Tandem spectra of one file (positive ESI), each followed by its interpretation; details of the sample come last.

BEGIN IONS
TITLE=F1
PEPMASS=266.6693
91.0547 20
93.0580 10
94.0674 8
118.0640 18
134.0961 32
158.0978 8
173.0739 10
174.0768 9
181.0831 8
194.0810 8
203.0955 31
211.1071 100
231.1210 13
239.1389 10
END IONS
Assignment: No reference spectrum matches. No formula scored well. RT = 661 s

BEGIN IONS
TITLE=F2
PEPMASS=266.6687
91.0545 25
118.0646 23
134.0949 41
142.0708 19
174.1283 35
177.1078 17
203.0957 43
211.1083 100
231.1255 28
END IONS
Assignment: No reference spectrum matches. No formula scored well. RT = 661 s

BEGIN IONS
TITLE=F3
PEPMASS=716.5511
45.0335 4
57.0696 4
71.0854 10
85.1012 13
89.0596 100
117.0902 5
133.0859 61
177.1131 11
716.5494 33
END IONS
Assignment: [M+NH4]+ of C36H74O12; a weak lead is CCCCCCCCCCCCCCOCCOCCOCCOCCOCCOCCOCCOCCOCCOCCOCCO or something close to it. Class: Organooxygen compounds. RT = 668 s.
Fragment ions: m/z 45.0335 C2H5O+; m/z 57.0696 C4H9+; m/z 71.0854 C5H11+; m/z 85.1012 C6H13+; m/z 89.0596 C4H9O2+; m/z 117.0902 C6H13O2+; m/z 133.0859 C6H13O3+; m/z 177.1131 C8H17O4+; m/z 716.5494 C36H78NO12+ precursor
Candidates for C36H74O12 [M+NH4]+, with the chance of each: CCCCCCCCCCCCCCOCCOCCOCCOCCOCCOCCOCCOCCOCCOCCOCCO: 55%; something else: 45%

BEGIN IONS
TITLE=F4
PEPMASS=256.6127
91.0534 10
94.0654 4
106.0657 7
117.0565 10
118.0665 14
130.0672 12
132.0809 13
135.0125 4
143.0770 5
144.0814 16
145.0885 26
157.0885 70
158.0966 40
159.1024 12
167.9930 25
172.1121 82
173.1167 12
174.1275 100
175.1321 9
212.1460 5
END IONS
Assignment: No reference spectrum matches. No formula scored well. RT = 651 s

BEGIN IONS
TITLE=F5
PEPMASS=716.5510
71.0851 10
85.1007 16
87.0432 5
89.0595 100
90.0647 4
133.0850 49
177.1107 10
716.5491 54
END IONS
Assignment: [M+NH4]+ of C36H74O12; a weak lead is CCCCCCCCCCCCCCOCCOCCOCCOCCOCCOCCOCCOCCOCCOCCOCCO or something close to it. Class: Organooxygen compounds. RT = 667 s.
Fragment ions: m/z 71.0851 C5H11+; m/z 85.1007 C6H13+; m/z 87.0432 C4H7O2+; m/z 89.0595 C4H9O2+; m/z 716.5491 C36H78NO12+ precursor
Candidates for C36H74O12 [M+NH4]+, with the chance of each: CCCCCCCCCCCCCCOCCOCCOCCOCCOCCOCCOCCOCCOCCOCCOCCO: 56%; something else: 44%

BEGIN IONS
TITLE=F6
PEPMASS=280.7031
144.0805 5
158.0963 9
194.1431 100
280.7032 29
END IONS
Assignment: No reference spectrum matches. No formula scored well. RT = 658 s

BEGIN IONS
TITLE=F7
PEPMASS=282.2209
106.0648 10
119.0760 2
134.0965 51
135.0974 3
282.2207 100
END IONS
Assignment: [M+H]+ of C20H27N; best candidate, uncertain: N-phenyl-4-(2,4,4-trimethylpentan-2-yl)aniline, CC(C)(C)CC(C)(C)c1ccc(Nc2ccccc2)cc1. Class: Benzene and substituted derivatives. RT = 665 s.
Fragment ions: m/z 106.0648 C7H8N+; m/z 134.0965 C9H12N+; m/z 282.2207 C20H28N+ precursor
Candidates for C20H27N [M+H]+, with the chance of each: N-phenyl-4-(2,4,4-trimethylpentan-2-yl)aniline, CC(C)(C)CC(C)(C)c1ccc(Nc2ccccc2)cc1: 55%; DBDPA, CC(C)(C)c1ccc(Nc2ccc(C(C)(C)C)cc2)cc1: 10%; 4-(2-methylheptan-2-yl)-N-phenylaniline, CCCCCC(C)(C)c1ccc(Nc2ccccc2)cc1: 6%; something else: 29%

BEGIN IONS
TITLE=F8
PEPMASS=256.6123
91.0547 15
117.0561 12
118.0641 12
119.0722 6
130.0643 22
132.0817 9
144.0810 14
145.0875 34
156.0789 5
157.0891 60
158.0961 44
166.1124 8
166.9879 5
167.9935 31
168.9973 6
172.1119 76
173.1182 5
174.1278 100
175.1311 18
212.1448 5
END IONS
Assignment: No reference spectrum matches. No formula scored well. RT = 651 s

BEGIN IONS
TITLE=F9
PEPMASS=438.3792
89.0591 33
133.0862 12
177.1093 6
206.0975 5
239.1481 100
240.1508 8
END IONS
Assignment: C23H52NO6+; most likely C23H48O6 as [M+NH4]+. No structure assigned. Class: Organooxygen compounds. RT = 646 s.
Fragment ions: m/z 239.1481 C10H23O6+
Candidates for C23H48O6 [M+NH4]+, with the chance of each: 2-[2-[2-[2-(2-tridecoxyethoxy)ethoxy]ethoxy]ethoxy]ethanol, CCCCCCCCCCCCCOCCOCCOCCOCCOCCO: 13%; CCCCCCCCCCCC(C)OCCOCCOCCOCCOCCO (in silico): 8%; CCCCCCCC(CCCCC)OCCOCCOCCOCCOCCO: 3%; something else: 76%

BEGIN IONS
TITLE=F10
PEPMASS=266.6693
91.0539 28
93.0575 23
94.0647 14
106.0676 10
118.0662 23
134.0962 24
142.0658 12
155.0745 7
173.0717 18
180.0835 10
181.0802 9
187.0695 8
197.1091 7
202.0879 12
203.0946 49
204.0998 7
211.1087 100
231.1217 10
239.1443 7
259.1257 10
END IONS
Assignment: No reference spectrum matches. No formula scored well. RT = 660 s

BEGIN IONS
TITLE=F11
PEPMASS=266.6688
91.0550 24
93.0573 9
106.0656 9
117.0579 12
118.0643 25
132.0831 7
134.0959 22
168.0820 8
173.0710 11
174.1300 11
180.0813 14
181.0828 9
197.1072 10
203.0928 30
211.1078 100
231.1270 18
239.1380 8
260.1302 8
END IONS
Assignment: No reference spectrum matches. No formula scored well. RT = 656 s

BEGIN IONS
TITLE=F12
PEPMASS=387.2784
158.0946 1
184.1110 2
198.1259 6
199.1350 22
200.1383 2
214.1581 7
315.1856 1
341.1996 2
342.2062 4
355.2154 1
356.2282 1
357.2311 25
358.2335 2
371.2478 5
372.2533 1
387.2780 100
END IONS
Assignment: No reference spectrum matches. Formula candidates: C27H35N2+ (score 0.34, explains 51%). RT = 659 s

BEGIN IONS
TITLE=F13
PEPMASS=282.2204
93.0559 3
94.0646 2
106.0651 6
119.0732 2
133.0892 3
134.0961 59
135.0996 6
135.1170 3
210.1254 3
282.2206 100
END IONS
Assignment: [M+H]+ of C20H27N; best candidate, uncertain: N-phenyl-4-(2,4,4-trimethylpentan-2-yl)aniline, CC(C)(C)CC(C)(C)c1ccc(Nc2ccccc2)cc1. Class: Benzene and substituted derivatives. RT = 666 s.
Fragment ions: m/z 94.0646 C6H8N+; m/z 106.0651 C7H8N+; m/z 134.0961 C9H12N+; m/z 135.1170 C10H15+; m/z 282.2206 C20H28N+ precursor
Candidates for C20H27N [M+H]+, with the chance of each: N-phenyl-4-(2,4,4-trimethylpentan-2-yl)aniline, CC(C)(C)CC(C)(C)c1ccc(Nc2ccccc2)cc1: 55%; DBDPA, CC(C)(C)c1ccc(Nc2ccc(C(C)(C)C)cc2)cc1: 10%; 4-(2-methylheptan-2-yl)-N-phenylaniline, CCCCCC(C)(C)c1ccc(Nc2ccccc2)cc1: 6%; something else: 29%

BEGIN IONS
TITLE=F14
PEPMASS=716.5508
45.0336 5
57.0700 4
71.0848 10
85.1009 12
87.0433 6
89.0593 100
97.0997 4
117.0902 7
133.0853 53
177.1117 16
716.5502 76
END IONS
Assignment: [M+NH4]+ of C36H74O12; a weak lead is CCCCCCCCCCCCCCOCCOCCOCCOCCOCCOCCOCCOCCOCCOCCOCCO or something close to it. Class: Organooxygen compounds. RT = 667 s.
Fragment ions: m/z 45.0336 C2H5O+; m/z 57.0700 C4H9+; m/z 71.0848 C5H11+; m/z 85.1009 C6H13+; m/z 87.0433 C4H7O2+; m/z 89.0593 C4H9O2+; m/z 117.0902 C6H13O2+; m/z 133.0853 C6H13O3+; m/z 177.1117 C8H17O4+; m/z 716.5502 C36H78NO12+ precursor
Candidates for C36H74O12 [M+NH4]+, with the chance of each: CCCCCCCCCCCCCCOCCOCCOCCOCCOCCOCCOCCOCCOCCOCCOCCO: 55%; something else: 45%

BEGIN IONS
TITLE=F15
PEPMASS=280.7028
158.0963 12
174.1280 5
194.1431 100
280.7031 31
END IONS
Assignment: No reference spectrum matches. No formula scored well. RT = 658 s

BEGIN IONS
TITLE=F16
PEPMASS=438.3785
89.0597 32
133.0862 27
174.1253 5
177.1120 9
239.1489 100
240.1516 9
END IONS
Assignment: C23H52NO6+; most likely C23H48O6 as [M+NH4]+. No structure assigned. Class: Organooxygen compounds. RT = 645 s.
Fragment ions: m/z 239.1489 C10H23O6+
Candidates for C23H48O6 [M+NH4]+, with the chance of each: 2-[2-[2-[2-(2-tridecoxyethoxy)ethoxy]ethoxy]ethoxy]ethanol, CCCCCCCCCCCCCOCCOCCOCCOCCOCCO: 13%; CCCCCCCCCCCC(C)OCCOCCOCCOCCOCCO (in silico): 8%; CCCCCCCC(CCCCC)OCCOCCOCCOCCOCCO: 3%; something else: 76%

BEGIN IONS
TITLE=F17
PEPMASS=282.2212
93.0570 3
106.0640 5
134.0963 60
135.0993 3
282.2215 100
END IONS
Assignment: [M+H]+ of C20H27N; best candidate, uncertain: N-phenyl-4-(2,4,4-trimethylpentan-2-yl)aniline, CC(C)(C)CC(C)(C)c1ccc(Nc2ccccc2)cc1. Class: Benzene and substituted derivatives. RT = 665 s.
Fragment ions: m/z 134.0963 C9H12N+; m/z 282.2215 C20H28N+ precursor
Candidates for C20H27N [M+H]+, with the chance of each: N-phenyl-4-(2,4,4-trimethylpentan-2-yl)aniline, CC(C)(C)CC(C)(C)c1ccc(Nc2ccccc2)cc1: 56%; DBDPA, CC(C)(C)c1ccc(Nc2ccc(C(C)(C)C)cc2)cc1: 10%; 4-(2-methylheptan-2-yl)-N-phenylaniline, CCCCCC(C)(C)c1ccc(Nc2ccccc2)cc1: 6%; something else: 28%

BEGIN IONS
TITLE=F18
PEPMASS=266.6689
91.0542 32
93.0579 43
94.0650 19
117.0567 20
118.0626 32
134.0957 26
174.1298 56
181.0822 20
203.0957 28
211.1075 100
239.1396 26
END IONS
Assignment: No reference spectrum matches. No formula scored well. RT = 655 s

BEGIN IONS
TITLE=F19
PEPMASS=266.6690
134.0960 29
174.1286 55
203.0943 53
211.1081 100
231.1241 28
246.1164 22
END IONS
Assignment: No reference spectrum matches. No formula scored well. RT = 661 s

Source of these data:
Instrument: ESI-qQTOF Impact II
Extract: ethyl acetate crude extract
Medium: ISP2
Run type: medium control
Method: positive mode UPLC-MS/MS
Project: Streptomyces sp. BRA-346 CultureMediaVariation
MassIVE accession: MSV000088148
